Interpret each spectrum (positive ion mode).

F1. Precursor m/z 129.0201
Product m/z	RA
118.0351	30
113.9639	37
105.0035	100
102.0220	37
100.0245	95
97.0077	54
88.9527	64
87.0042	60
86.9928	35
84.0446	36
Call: No annotation. Retention time: 1.7 min.

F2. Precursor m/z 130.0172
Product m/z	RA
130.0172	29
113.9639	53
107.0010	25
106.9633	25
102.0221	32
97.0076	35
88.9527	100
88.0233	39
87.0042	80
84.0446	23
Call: Precursor loses CO to 102.0221. Retention time: 0.8 min.

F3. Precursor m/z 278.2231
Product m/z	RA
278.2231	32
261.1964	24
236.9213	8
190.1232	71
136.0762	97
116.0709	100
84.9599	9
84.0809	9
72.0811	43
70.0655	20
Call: Ion C16H28N3O+, likely [M+H]+ of C16H27N3O; structure open. Retention time: 0.6 min.
Fragment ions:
278.2231: C16H28N3O+ (precursor)
261.1964: C16H25N2O+
190.1232: C12H16NO+
136.0762: C8H10NO+
84.0809: C5H10N+
72.0811: C4H10N+
70.0655: C4H8N+
Ranked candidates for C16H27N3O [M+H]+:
NCCCCNCCCNC(=O)CCc1ccccc1 (in silico): 0.14
CCc1ccc(C(=O)NCCCNCCCCN)cc1 (in silico): 0.05
NCCCNCCCCNC(=O)CCc1ccccc1 (in silico): 0.03
not listed: 0.78

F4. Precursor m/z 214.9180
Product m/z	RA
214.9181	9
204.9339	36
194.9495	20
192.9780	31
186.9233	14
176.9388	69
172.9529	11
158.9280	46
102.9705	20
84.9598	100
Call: Reads as inorganic or metal-containing ion. Retention time: 1.2 min.

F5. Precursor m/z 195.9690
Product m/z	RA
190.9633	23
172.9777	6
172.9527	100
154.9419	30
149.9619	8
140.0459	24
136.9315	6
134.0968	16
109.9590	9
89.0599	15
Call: Unassigned. Retention time: 0.9 min.

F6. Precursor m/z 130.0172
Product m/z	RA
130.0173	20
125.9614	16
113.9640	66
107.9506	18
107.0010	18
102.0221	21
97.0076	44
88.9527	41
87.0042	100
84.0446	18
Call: Precursor loses CO to 102.0221. Retention time: 1.6 min.

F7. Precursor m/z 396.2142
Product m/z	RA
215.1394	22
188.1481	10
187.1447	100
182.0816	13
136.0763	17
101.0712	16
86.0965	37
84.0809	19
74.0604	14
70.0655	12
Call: Ion C19H30N3O6+, likely [M+H]+ of C19H29N3O6; structure open. Class: Polypeptides. Retention time: 2.2 min.
Fragment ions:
215.1394: C10H19N2O3+
187.1447: C9H19N2O2+
182.0816: C9H12NO3+
136.0763: C8H10NO+
101.0712: C4H9N2O+
86.0965: C5H12N+
84.0809: C5H10N+
74.0604: C3H8NO+
70.0655: C4H8N+
Ranked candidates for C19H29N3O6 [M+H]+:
Thr-Leu-Tyr, CC(C)CC(NC(=O)C(N)C(C)O)C(=O)NC(Cc1ccc(O)cc1)C(=O)O: 0.27
Thr-Ile-Tyr, CCC(C)C(NC(=O)C(N)C(C)O)C(=O)NC(Cc1ccc(O)cc1)C(=O)O: 0.11
not listed: 0.62

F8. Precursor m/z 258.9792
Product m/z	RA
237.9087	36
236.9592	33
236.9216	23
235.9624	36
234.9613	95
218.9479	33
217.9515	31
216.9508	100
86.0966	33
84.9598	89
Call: Reads as inorganic or metal-containing ion. Retention time: 0.7 min.

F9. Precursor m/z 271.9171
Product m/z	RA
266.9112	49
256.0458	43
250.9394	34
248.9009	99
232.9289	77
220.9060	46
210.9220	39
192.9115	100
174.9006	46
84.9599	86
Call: Reads as inorganic or metal-containing ion. Retention time: 1.0 min.

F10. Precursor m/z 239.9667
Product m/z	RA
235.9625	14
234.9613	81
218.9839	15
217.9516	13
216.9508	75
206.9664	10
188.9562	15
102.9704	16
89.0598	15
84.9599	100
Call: Reads as inorganic or metal-containing ion. Retention time: 1.0 min.

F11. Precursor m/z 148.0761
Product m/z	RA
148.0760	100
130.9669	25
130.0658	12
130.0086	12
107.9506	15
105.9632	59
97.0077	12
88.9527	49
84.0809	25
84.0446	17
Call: Ion C9H10NO+, likely [M+H]+ of C9H9NO; structure open. Some main peaks are unassigned, so the spectrum may be mixed. Retention time: 1.1 min.

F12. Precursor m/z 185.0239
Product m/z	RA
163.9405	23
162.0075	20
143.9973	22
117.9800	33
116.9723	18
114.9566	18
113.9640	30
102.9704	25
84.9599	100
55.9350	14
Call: Reads as inorganic or metal-containing ion. Retention time: 1.8 min.

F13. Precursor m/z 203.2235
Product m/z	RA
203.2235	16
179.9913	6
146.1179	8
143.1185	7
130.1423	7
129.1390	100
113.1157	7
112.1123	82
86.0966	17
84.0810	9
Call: [M+H]+ of C10H26N4; best candidate, uncertain: Spermine, NCCCNCCCCNCCCN. The call may need more than this one scan. Retention time: 2.0 min.
Fragment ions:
203.2235: C10H27N4+ (precursor)
129.1390: C7H17N2+
86.0966: C5H12N+
84.0810: C5H10N+
Ranked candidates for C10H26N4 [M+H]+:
Spermine, NCCCNCCCCNCCCN: 0.57
not listed: 0.43

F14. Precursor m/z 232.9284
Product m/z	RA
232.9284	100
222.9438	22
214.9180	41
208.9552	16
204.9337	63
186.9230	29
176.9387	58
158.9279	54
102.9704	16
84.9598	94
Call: Reads as inorganic or metal-containing ion. Retention time: 0.7 min.

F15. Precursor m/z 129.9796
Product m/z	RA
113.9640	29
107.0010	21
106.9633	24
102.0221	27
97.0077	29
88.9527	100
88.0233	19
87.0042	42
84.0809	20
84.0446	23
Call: Reads as nickel adduct ion (NiC3H6NO+). Retention time: 0.7 min.

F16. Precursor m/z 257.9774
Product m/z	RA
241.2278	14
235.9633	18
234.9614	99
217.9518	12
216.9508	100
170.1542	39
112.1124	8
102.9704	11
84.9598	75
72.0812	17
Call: Reads as inorganic or metal-containing ion. Retention time: 1.5 min.

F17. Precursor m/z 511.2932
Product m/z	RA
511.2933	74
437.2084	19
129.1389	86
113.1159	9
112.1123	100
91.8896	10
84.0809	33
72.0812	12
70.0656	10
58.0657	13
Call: Low-mass fragments fit 129.1389 C7H17N2+, 112.1123 C7H14N+, 84.0809 C5H10N+, 72.0812 C4H10N+, 70.0656 C4H8N+, 58.0657 C3H8N+. Possible markers: 84.0809 (lysine or pipecolate immonium). Retention time: 2.0 min.

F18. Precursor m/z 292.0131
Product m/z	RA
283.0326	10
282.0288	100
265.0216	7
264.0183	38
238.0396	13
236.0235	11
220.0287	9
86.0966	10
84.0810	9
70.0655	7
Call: Reads as metal adduct ion. Retention time: 1.9 min.

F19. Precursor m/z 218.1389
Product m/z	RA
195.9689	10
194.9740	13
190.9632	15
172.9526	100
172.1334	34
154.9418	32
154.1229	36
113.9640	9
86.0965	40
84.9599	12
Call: Ion formula C10H20NO4+; adduct and structure open. Some main peaks are unassigned, so the spectrum may be mixed. Retention time: 1.2 min.

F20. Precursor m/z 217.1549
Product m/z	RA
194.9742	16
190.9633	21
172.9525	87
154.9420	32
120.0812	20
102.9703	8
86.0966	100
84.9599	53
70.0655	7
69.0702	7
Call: Ion formula C10H21N2O3+; adduct and structure open. A better scan would help confirm this. Some main peaks are unassigned, so the spectrum may be mixed. Retention time: 1.1 min.

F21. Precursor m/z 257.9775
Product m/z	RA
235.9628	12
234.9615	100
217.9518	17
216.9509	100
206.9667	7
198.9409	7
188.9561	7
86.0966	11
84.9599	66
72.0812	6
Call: Reads as inorganic or metal-containing ion. Retention time: 0.8 min.

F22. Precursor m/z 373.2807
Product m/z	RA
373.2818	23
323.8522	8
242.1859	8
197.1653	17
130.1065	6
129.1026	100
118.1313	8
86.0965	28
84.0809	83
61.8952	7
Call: Tentatively Leu-Lys-Leu, CC(C)CC(N)C(=O)NC(CCCCN)C(=O)NC(CC(C)C)C(=O)O or a related isomer (C18H36N4O4, [M+H]+). Class: Polypeptides. Retention time: 1.7 min.
Fragment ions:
373.2818: C18H37N4O4+ (precursor)
242.1859: C12H24N3O2+
197.1653: C11H21N2O+
129.1026: C6H13N2O+
86.0965: C5H12N+
84.0809: C5H10N+

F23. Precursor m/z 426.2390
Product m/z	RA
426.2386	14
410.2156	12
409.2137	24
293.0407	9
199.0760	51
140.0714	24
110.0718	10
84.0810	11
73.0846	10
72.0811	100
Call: Ion formula probably C24H32N3O4+. Retention time: 1.9 min.
Fragment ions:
426.2386: C24H32N3O4+ (precursor)
409.2137: C24H29N2O4+
199.0760: C13H11O2+
140.0714: C7H10NO2+
110.0718: C5H8N3+
84.0810: C5H10N+
72.0811: C4H10N+

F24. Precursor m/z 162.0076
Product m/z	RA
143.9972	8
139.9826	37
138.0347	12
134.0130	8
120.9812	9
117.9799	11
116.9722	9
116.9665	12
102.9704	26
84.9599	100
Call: Reads as inorganic or metal-containing ion. Retention time: 1.8 min.

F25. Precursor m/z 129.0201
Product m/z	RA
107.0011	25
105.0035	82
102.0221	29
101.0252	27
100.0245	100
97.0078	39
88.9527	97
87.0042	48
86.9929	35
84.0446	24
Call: Unknown. Retention time: 0.9 min.

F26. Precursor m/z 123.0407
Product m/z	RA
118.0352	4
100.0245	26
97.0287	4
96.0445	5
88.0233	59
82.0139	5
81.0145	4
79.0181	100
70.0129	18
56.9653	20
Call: No confident match or formula. Retention time: 1.7 min.

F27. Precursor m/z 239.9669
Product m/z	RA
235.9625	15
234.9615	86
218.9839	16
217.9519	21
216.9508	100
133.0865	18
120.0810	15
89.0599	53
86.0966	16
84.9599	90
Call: Reads as calcium adduct ion (CaC3H6NO9+). Retention time: 1.9 min.

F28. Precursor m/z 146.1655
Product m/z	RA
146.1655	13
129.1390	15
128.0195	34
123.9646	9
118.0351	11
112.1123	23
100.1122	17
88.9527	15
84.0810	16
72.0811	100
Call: Likely spermidine, NCCCCNCCCN (C7H19N3, [M+H]+). Class: Organonitrogen compounds. Retention time: 1.5 min.
Fragment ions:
146.1655: C7H20N3+ (precursor)
129.1390: C7H17N2+
100.1122: C6H14N+
72.0811: C4H10N+ (piece *CCCCN)
Ranked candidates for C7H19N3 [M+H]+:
spermidine, NCCCCNCCCN: 0.75
not listed: 0.25

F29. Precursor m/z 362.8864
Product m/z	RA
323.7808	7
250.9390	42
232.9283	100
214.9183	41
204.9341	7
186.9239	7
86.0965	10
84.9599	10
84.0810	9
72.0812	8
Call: Reads as inorganic or metal-containing ion. Retention time: 0.7 min.

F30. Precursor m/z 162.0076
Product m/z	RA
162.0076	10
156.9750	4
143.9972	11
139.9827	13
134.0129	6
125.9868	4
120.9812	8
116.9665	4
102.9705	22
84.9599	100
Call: Reads as inorganic or metal-containing ion. Retention time: 0.8 min.

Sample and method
Organism or sample type: Homo sapiens
Instrument: Q Exactive
Preparation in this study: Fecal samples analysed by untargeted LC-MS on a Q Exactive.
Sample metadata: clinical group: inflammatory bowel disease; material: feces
Title: IBD Stool Samples Metabolomics
